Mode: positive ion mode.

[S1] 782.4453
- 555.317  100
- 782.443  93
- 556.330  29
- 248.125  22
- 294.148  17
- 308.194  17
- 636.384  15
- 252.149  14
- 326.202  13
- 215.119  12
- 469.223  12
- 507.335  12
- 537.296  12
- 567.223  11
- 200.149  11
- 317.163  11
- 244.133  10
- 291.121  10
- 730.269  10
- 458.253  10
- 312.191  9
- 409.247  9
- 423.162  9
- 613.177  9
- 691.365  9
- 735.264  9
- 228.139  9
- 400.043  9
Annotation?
Ion formula probably C35H60N9O11+. This scan alone may not settle the call. Confidence 0.70. RT 2.7 min.
Candidates for C35H59N9O11 [M+H]+, with the chance of each: 16% CCC(C)C(NC(=O)C(N)CC(N)=O)C(=O)N1CCCC1C(=O)N1CCCC1C(=O)NC(CC(C)C)C(=O)NC(C(=O)NC(CCC(N)=O)C(=O)O)C(C)O | 84% none of these
Annotated peaks: m/z 200.149 C8H18N5O+ | m/z 567.223 C25H35N4O11+ | m/z 691.365 C33H51N6O10+ (C2H9N3O lost) | m/z 782.443 precursor

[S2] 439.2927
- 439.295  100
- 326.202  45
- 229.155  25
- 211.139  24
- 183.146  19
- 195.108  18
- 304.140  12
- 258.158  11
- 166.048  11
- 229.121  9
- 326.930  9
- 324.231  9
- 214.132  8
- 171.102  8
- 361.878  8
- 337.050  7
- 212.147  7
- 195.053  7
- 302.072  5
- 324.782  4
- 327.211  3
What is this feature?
C22H39N4O5+; most likely C22H38N4O5 as [M+H]+. No structure assigned. This scan alone may not settle the call. Confidence 0.88. RT 2.9 min.
Annotated peaks: m/z 171.102 C9H15O3+ | m/z 195.053 C12H7N2O+ | m/z 195.108 C5H15N4O4+ | m/z 211.139 C6H19N4O4+ | m/z 214.132 C13H16N3+ | m/z 229.121 C15H17O2+ | m/z 439.295 precursor

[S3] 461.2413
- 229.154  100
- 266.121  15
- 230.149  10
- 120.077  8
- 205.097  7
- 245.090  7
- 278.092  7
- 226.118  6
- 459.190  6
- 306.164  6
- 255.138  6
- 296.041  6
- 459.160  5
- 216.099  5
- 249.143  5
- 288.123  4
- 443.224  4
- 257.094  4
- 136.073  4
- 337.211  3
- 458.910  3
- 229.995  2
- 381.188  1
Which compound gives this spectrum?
C20H37N4O6S+; most likely C20H36N4O6S as [M+H]+. No structure assigned. Class: Carboxylic acids and derivatives. This scan alone may not settle the call. Confidence 0.91. RT 2.7 min.
Candidates for C20H36N4O6S [M+H]+, with the chance of each: 11% CCC(C)C(NC(=O)C1CCCN1C(=O)C(CCSC)NC(=O)C(N)C(C)O)C(=O)O (in silico) | 5% CSCCC(NC(=O)C(N)C(C)O)C(=O)N1CCCC1C(=O)NC(CC(C)C)C(=O)O (in silico) | 84% none of these
Annotated peaks: m/z 120.077 C3H10N3O2+ | m/z 205.097 C11H13N2O2+ | m/z 226.118 C10H16N3O3+ | m/z 229.154 C11H21N2O3+ | m/z 230.149 C10H20N3O3+ | m/z 266.121 C14H20NO2S+ (C6H17N3O4 lost) | m/z 306.164 C12H24N3O6+ (C8H13NS lost)

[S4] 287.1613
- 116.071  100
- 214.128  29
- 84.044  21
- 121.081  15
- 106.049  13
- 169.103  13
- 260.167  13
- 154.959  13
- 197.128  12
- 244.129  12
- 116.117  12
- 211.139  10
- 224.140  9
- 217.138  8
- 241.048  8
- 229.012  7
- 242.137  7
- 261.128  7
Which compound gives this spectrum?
C13H23N2O5+; most likely C13H22N2O5 as [M+H]+. No structure assigned. This scan alone may not settle the call. Confidence 0.72. RT 2.5 min.
Annotated peaks: m/z 84.044 C4H6NO+ | m/z 106.049 C3H8NO3+ (C10H15NO2 lost) | m/z 116.071 C5H10NO2+ (C8H13NO3 lost) | m/z 197.128 C10H17N2O2+ (C3H6O3 lost) | m/z 242.137 C12H20NO4+ (CH3NO lost)

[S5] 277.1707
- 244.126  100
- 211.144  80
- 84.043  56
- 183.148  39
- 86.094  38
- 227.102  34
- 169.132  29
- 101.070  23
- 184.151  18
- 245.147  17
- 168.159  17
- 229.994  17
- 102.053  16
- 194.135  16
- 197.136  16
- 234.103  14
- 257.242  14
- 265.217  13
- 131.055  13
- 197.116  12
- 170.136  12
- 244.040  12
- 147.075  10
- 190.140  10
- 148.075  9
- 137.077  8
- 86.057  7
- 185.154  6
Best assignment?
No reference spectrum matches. Formula: undetermined. Fragments with one fitting formula: 101.070 C4H9N2O+, 86.094 C5H12N+. Often a marker: 86.094 (leucine or isoleucine immonium); isomers are possible. RT 2.5 min.

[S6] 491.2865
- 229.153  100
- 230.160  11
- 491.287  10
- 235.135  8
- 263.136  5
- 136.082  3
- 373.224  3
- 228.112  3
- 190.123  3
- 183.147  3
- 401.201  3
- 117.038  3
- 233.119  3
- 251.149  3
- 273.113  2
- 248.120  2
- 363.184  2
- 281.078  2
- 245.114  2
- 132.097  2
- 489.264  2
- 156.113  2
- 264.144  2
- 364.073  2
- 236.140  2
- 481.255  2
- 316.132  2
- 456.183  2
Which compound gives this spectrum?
[M+H]+ of C25H38N4O6; a weak lead is tyrosyl-l-valyl-l-prolyl-l-leucine, CC(C)CC(NC(=O)C1CCCN1C(=O)C(NC(=O)C(N)Cc1ccc(O)cc1)C(C)C)C(=O)O or something close to it. Confidence 0.50. RT 2.8 min.
Candidates for C25H38N4O6 [M+H]+, with the chance of each: 28% tyrosyl-l-valyl-l-prolyl-l-leucine, CC(C)CC(NC(=O)C1CCCN1C(=O)C(NC(=O)C(N)Cc1ccc(O)cc1)C(C)C)C(=O)O | 7% CCC(C)C(NC(=O)C1CCCN1C(=O)C(NC(=O)C(N)Cc1ccc(O)cc1)C(C)C)C(=O)O (in silico) | 65% none of these
Annotated peaks: m/z 229.153 C11H21N2O3+ | m/z 491.287 precursor

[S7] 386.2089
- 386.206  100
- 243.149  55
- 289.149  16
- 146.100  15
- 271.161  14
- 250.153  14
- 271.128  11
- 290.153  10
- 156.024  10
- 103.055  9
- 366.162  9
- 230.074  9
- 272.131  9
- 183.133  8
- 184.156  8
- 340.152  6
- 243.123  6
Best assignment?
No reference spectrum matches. Tentative formulas, best first: C18H32N3O4S+ (79% of fragment height). Neutral losses: C8H13NO5 to 183.133. RT 2.7 min.

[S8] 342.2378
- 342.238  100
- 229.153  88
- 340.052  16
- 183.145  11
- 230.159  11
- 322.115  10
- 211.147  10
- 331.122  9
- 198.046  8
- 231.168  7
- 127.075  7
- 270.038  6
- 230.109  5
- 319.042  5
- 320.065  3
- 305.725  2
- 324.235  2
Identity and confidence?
C17H32N3O4+; most likely C17H31N3O4 as [M+H]+. No structure assigned. This scan alone may not settle the call. Confidence 0.88. RT 2.6 min.
Candidates for C17H31N3O4 [M+H]+, with the chance of each: 32% diprotin A, CCC(C)C(N)C(=O)N1CCCC1C(=O)NC(C(=O)O)C(C)CC | 4% Leu-Pro-Ile, CCC(C)C(NC(=O)C1CCCN1C(=O)C(N)CC(C)C)C(=O)O | 3% Ile-Pro-Leu, CCC(C)C(N)C(=O)N1CCCC1C(=O)NC(CC(C)C)C(=O)O | 61% none of these
Annotated peaks: m/z 127.075 C7H11O2+ | m/z 211.147 C16H19+ (CH13N3O4 lost) | m/z 229.153 C11H21N2O3+ (C6H11NO lost) | m/z 231.168 C11H23N2O3+ (C6H9NO lost) | m/z 342.238 precursor

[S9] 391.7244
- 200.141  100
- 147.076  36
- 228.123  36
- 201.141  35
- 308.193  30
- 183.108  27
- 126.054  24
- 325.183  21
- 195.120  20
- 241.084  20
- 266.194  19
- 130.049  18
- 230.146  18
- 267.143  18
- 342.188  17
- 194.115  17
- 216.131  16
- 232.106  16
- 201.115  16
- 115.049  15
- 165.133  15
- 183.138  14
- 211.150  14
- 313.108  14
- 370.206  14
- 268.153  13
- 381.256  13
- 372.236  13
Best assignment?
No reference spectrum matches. Formula: undetermined. RT 2.6 min.

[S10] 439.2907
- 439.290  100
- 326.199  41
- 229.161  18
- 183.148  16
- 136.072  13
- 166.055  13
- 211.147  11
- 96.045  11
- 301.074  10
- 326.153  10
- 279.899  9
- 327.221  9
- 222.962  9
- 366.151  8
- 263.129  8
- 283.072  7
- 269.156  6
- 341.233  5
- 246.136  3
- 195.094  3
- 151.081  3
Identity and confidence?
C22H39N4O5+; most likely C22H38N4O5 as [M+H]+. No structure assigned. Class: Polypeptides. This scan alone may not settle the call. Confidence 0.92. RT 2.8 min.
Annotated peaks: m/z 96.045 C5H6NO+ | m/z 136.072 C3H10N3O3+ | m/z 183.148 C10H19N2O+ | m/z 211.147 C16H19+ | m/z 263.129 C15H19O4+ (C7H20N4O lost) | m/z 439.290 precursor

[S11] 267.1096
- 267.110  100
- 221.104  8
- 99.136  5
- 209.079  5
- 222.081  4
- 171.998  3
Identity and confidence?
[M+H]+ of C16H14N2O2, probably Miroprofen, CC(C(=O)O)c1ccc(-c2cn3ccccc3n2)cc1. RT 2.8 min.

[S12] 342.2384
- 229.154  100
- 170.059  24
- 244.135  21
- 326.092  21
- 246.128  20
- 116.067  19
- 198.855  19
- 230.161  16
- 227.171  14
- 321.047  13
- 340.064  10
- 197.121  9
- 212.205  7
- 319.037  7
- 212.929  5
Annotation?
C17H32N3O4+; most likely C17H31N3O4 as [M+H]+. No structure assigned. This scan alone may not settle the call. Confidence 0.89. RT 2.6 min.
Candidates for C17H31N3O4 [M+H]+, with the chance of each: 32% diprotin A, CCC(C)C(N)C(=O)N1CCCC1C(=O)NC(C(=O)O)C(C)CC | 4% Leu-Pro-Ile, CCC(C)C(NC(=O)C1CCCN1C(=O)C(N)CC(C)C)C(=O)O | 3% Ile-Pro-Leu, CCC(C)C(N)C(=O)N1CCCC1C(=O)NC(CC(C)C)C(=O)O | 61% none of these
Annotated peaks: m/z 170.059 C11H8NO+ (C6H24N2O3 lost) | m/z 229.154 C11H21N2O3+ (C6H11NO lost)

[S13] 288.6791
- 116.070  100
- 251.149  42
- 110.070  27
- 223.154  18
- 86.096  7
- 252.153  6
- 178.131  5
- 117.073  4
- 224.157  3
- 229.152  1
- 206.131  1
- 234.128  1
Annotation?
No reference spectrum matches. Formula: undetermined. Fragments with one fitting formula: 86.096 C5H12N+. RT 2.8 min.

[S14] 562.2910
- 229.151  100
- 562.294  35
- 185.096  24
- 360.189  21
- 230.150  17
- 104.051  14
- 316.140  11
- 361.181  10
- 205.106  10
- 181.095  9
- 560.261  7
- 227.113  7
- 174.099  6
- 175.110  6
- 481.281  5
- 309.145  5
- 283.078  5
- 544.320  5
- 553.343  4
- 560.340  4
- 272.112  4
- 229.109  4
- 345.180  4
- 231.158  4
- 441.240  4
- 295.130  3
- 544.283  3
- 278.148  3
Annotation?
C24H44N5O8S+; most likely C24H43N5O8S as [M+H]+. No structure assigned. This scan alone may not settle the call. Confidence 0.85. RT 2.8 min.
Annotated peaks: m/z 174.099 C5H12N5O2+ | m/z 185.096 C13H13O+ | m/z 230.150 C10H20N3O3+ | m/z 562.294 precursor

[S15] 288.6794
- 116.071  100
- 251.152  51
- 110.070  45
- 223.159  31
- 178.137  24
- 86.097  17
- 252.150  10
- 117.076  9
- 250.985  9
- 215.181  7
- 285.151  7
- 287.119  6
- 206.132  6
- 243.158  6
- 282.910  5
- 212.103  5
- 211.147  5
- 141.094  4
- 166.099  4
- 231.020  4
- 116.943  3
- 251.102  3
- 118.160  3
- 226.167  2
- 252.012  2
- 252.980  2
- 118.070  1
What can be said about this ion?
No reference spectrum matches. Formula: undetermined. Fragments with one fitting formula: 86.097 C5H12N+. Often a marker: 86.097 (leucine or isoleucine immonium); isomers are possible. RT 2.7 min.

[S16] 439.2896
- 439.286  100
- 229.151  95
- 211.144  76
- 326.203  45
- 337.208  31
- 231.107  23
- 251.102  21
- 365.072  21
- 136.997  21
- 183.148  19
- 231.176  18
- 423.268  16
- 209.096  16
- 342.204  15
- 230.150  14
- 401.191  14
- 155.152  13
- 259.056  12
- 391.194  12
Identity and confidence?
C22H39N4O5+; most likely C22H38N4O5 as [M+H]+. No structure assigned. Class: Polypeptides. This scan alone may not settle the call. Confidence 0.93. RT 2.9 min.
Annotated peaks: m/z 183.148 C10H19N2O+ | m/z 209.096 C15H13O+ | m/z 211.144 C11H19N2O2+ | m/z 230.150 C10H20N3O3+ | m/z 231.107 C8H15N4O4+ | m/z 231.176 C16H23O+ | m/z 251.102 C12H15N2O4+ (C10H24N2O lost) | m/z 326.203 C16H28N3O4+ (C6H11NO lost) | m/z 337.208 C18H29N2O4+ (C4H10N2O lost) | m/z 439.286 precursor

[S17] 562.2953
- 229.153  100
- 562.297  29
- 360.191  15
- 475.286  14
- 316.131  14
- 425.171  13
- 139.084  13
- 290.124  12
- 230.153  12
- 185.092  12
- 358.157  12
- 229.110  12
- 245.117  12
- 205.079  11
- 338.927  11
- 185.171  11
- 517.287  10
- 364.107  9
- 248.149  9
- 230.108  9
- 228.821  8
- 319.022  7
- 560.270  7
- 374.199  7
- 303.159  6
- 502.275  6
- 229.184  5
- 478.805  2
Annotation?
C24H44N5O8S+; most likely C24H43N5O8S as [M+H]+. No structure assigned. This scan alone may not settle the call. Confidence 0.72. RT 2.7 min.
Annotated peaks: m/z 185.092 C8H13N2O3+ | m/z 229.110 C9H17N4OS+ | m/z 229.153 C11H21N2O3+ | m/z 230.153 C15H20NO+ | m/z 316.131 C13H22N3O4S+ | m/z 319.022 C10H11N2O8S+ | m/z 358.157 C15H24N3O7+ | m/z 364.107 C14H22NO8S+ (C10H22N4 lost) | m/z 425.171 C15H29N4O8S+ (C9H15N lost) | m/z 475.286 C23H43N2O6S+ (CHN3O2 lost)

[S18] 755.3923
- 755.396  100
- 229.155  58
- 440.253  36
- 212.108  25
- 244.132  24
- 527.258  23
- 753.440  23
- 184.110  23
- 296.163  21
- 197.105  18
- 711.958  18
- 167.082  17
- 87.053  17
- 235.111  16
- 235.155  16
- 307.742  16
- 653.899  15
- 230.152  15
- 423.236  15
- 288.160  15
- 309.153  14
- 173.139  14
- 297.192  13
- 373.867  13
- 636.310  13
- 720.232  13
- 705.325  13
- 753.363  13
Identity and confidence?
C33H55N8O12+; most likely C33H54N8O12 as [M+H]+. No structure assigned. This scan alone may not settle the call. Confidence 0.82. RT 2.9 min.
Annotated peaks: m/z 167.082 C8H11N2O2+ | m/z 173.139 C7H17N4O+ | m/z 184.110 C13H14N+ | m/z 197.105 C13H13N2+ | m/z 229.155 C11H21N2O3+ | m/z 230.152 C15H20NO+ | m/z 755.396 precursor

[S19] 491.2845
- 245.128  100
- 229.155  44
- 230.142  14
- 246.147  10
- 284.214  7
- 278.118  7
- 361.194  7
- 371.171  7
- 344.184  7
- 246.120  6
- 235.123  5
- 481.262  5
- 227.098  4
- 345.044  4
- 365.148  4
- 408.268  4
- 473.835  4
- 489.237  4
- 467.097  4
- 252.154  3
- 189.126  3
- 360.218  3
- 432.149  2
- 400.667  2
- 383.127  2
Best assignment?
C25H39N4O6+; most likely C25H38N4O6 as [M+H]+. No structure assigned. This scan alone may not settle the call. Confidence 0.92. RT 2.8 min.
Candidates for C25H38N4O6 [M+H]+, with the chance of each: 25% tyrosyl-l-valyl-l-prolyl-l-leucine, CC(C)CC(NC(=O)C1CCCN1C(=O)C(NC(=O)C(N)Cc1ccc(O)cc1)C(C)C)C(=O)O | 6% CCC(C)C(NC(=O)C1CCCN1C(=O)C(NC(=O)C(N)Cc1ccc(O)cc1)C(C)C)C(=O)O (in silico) | 69% none of these
Annotated peaks: m/z 227.098 C5H15N4O6+ | m/z 235.123 C16H15N2+ | m/z 245.128 C14H17N2O2+ | m/z 284.214 C18H26N3+ | m/z 361.194 C23H25N2O2+ (C2H14N2O4 lost) | m/z 365.148 C16H21N4O6+ (C9H18 lost) | m/z 408.268 C23H38NO5+ (C2HN3O lost)

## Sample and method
Organism or sample type: Staphylococcus aureus
Acquired on: maXis
Preparation in this study: Extraction with 50/50 ethyl acetate/methanol, cleanup on Oasis HLB SPE cartridges (30 mg), LC-MS/MS on a maXis instrument.
Sample metadata: extract: ethyl acetate/methanol 50/50, SPE Oasis HLB; material: bacterial isolate extract; clinical group: atopic dermatitis
Title: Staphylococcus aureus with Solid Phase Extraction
